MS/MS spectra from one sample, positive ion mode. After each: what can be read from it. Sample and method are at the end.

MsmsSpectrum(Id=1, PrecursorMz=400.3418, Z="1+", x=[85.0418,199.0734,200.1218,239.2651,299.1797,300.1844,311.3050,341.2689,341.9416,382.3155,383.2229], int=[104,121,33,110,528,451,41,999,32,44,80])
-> Composition C23H46NO4+; not identified further. tR 7.3 min.

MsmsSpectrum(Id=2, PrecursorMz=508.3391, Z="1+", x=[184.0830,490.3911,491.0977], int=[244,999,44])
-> Composition C25H51NO7P+; not identified further. A better scan would help confirm this. Some main peaks are unassigned, so the spectrum may be mixed. tR 7.2 min.

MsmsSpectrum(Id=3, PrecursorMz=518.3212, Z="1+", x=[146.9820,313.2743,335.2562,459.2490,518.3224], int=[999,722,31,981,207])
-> A weak lead: LPC 16:0, C24H50NO7P, [M+Na]+. tR 7.3 min.
Annotated peaks: 146.9820 C2H5NaO4P+; 313.2743 C19H37O3+; 459.2490 C21H41NaO7P+ loss of C3H9N; 518.3224 precursor

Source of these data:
Species: Homo sapiens
Instrument: LTQ Velos ETD
Method: LC-MS/MS lipidomics, positive mode
Material: blood plasma
Data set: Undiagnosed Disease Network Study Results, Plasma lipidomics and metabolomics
